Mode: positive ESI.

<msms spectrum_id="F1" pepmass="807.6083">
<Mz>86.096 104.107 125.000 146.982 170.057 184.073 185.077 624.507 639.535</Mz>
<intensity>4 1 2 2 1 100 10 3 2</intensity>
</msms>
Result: Tentative composition C47H85NO7P+. Eluted at 12.6 min. Energy setting: 30.

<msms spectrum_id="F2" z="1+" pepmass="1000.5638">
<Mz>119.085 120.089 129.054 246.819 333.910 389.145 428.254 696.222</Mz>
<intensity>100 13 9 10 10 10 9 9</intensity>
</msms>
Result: Small ions: 129.054 C6H9O3+, 119.085 C9H11+. Eluted at 12.6 min. Energy setting: 30.

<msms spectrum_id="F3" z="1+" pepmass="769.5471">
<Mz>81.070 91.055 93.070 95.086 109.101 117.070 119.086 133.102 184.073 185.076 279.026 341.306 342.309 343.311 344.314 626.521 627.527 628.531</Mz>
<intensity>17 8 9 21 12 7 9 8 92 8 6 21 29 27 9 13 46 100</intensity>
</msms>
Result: Small ions: 119.086 C9H11+, 117.070 C9H9+, 109.101 C8H13+, 95.086 C7H11+, 93.070 C7H9+, 91.055 C7H7+, 81.070 C6H9+. Eluted at 12.6 min. Energy setting: 30.

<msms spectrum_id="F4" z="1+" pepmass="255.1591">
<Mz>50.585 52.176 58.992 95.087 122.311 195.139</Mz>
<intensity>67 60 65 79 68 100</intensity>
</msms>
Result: Tentative composition C14H23O4+. This scan alone may not settle the call. Much of the strong signal is not assigned to this ion. The spectrum may be mixed. Eluted at 12.6 min. Energy setting: 30.

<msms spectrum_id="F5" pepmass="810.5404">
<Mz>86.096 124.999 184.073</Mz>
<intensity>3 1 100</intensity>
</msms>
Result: Tentative composition C43H82KNO8P+. The spectrum may be mixed. Eluted at 12.6 min. Energy setting: 30.

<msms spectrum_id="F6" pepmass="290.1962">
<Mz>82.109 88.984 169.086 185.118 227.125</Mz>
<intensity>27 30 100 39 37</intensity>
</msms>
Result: Tentative composition C14H28NO5+. This scan alone may not settle the call. Much of the strong signal is not assigned to this ion. The spectrum may be mixed. Eluted at 12.6 min. Energy setting: 30.

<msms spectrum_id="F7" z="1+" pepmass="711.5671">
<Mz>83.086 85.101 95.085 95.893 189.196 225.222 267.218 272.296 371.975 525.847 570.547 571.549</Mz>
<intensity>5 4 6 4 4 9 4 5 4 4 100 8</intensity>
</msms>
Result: Precursor loses C2H8NO4P to 570.547. Small ions: 95.085 C7H11+, 83.086 C6H11+. Eluted at 12.6 min. Energy setting: 30.

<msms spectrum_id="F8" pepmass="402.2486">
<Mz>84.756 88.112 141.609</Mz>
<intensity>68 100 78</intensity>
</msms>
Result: Tentative composition C20H36NO7+. This ion alone may not settle the call. Much of the strong signal is not assigned to this ion. The spectrum may be mixed. Eluted at 12.6 min. Energy setting: 30.

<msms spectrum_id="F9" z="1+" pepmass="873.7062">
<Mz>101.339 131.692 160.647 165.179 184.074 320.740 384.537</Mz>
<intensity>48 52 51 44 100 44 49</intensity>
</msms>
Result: Tentative composition C49H98N2O8P+. This scan alone may not settle the call. Much of the strong signal is not assigned to this ion. Eluted at 12.6 min. Energy setting: 30.

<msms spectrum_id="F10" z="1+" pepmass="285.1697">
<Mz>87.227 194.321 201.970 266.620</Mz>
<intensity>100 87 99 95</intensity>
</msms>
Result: Tentative composition C15H25O5+. This ion alone may not settle the call. Much of the strong signal is not assigned to this ion. Eluted at 12.6 min. Energy setting: 30.

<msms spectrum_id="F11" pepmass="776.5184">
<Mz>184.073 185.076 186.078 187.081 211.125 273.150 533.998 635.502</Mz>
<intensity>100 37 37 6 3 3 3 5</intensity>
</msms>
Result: Tentative composition C42H76NNaO8P+. Likely class: Glycerophospholipids. This scan alone may not settle the call. The spectrum may be mixed. Eluted at 12.6 min. Energy setting: 30.

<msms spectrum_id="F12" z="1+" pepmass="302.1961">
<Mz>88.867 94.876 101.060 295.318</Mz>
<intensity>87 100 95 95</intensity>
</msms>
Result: Tentative composition C15H28NO5+. This scan alone may not settle the call. Much of the strong signal is not assigned to this ion. Eluted at 12.6 min. Energy setting: 30.

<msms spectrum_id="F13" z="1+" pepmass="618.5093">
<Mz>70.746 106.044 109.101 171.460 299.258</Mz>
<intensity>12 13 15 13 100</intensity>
<label>"" "" "C8H13+" "" "C18H35O3+"</label>
</msms>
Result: Tentative composition C38H68NO5+. Eluted at 12.6 min. Energy setting: 30.

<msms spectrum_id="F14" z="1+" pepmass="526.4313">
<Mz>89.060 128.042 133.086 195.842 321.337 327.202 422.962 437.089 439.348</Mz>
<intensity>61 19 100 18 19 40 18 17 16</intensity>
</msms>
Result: Ion C27H60NO8+, likely [M+NH4]+ of C27H56O8; structure open. This scan alone may not settle the call. Eluted at 12.6 min. Energy setting: 30.
Chance of each structure for C27H56O8 [M+NH4]+: 21% CCCCCCCCCCCCCOCCOCCOCCOCCOCCOCCOCCO; 5% CCCCCCCCCCCC(C)OCCOCCOCCOCCOCCOCCOCCO (in silico); 74% other

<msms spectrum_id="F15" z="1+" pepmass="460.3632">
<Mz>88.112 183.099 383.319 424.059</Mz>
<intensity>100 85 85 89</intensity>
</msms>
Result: Tentative composition C25H50NO6+. The spectrum may be mixed. Eluted at 12.6 min. Energy setting: 30.

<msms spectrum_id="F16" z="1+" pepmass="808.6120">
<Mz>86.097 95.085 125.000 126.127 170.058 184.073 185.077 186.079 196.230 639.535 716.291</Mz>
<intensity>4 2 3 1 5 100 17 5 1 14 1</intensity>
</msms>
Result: Tentative composition C47H85NO7P+. The spectrum may be mixed. Eluted at 12.6 min. Energy setting: 30.

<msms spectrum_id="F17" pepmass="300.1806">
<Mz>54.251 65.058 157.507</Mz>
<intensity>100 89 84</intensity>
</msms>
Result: Tentative composition C15H26NO5+. This ion alone may not settle the call. Much of the strong signal is not assigned to this ion. Eluted at 12.6 min. Energy setting: 30.

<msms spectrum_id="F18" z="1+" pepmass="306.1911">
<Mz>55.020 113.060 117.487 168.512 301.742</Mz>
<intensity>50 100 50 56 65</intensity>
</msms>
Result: Tentative composition C14H28NO6+. Much of the strong signal is not assigned to this ion. Eluted at 12.6 min. Energy setting: 30.

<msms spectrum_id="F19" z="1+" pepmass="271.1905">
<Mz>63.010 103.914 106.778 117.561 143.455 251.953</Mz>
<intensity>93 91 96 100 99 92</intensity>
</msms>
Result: Tentative composition C15H27O4+. This ion alone may not settle the call. Much of the strong signal is not assigned to this ion. The spectrum may be mixed. Eluted at 12.6 min. Energy setting: 30.

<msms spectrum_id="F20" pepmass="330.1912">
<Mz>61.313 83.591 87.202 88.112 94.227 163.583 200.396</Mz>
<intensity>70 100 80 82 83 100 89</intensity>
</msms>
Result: Tentative composition C16H28NO6+. This scan alone may not settle the call. Much of the strong signal is not assigned to this ion. Eluted at 12.6 min. Energy setting: 30.

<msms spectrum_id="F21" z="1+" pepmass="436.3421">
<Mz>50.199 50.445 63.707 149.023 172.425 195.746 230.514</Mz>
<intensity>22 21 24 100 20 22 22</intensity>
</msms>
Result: Ion formula C26H46NO4+; adduct and structure open. This scan alone may not settle the call. Much of the strong signal is not assigned to this ion. Eluted at 12.6 min. Energy setting: 30.

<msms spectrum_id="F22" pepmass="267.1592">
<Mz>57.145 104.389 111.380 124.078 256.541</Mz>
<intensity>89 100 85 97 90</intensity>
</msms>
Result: Tentative composition C15H23O4+. This scan alone may not settle the call. Much of the strong signal is not assigned to this ion. Eluted at 12.6 min. Energy setting: 30.

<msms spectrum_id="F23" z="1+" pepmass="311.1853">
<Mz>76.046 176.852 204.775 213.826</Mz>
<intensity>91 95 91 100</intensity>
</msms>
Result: Tentative composition C17H27O5+. This ion alone may not settle the call. Much of the strong signal is not assigned to this ion. The spectrum may be mixed. Eluted at 12.6 min. Energy setting: 30.

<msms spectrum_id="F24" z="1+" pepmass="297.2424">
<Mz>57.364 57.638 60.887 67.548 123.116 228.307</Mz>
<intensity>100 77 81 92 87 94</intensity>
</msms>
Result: Tentative composition C18H33O3+. This scan alone may not settle the call. Much of the strong signal is not assigned to this ion. The spectrum may be mixed. Eluted at 12.6 min. Energy setting: 30.

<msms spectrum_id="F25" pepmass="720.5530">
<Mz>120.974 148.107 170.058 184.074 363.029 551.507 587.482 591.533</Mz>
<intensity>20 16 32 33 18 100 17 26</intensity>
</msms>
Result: Tentative composition C39H79NO8P+. Eluted at 12.6 min. Energy setting: 30.

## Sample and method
Instrument: Thermo Orbitrap ID-X Tribrid
Study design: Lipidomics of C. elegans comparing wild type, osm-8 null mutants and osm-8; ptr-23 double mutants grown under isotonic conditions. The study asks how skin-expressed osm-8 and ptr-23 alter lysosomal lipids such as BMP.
Run type: pooled QC
Method: positive mode lipidomics, C18
Sample: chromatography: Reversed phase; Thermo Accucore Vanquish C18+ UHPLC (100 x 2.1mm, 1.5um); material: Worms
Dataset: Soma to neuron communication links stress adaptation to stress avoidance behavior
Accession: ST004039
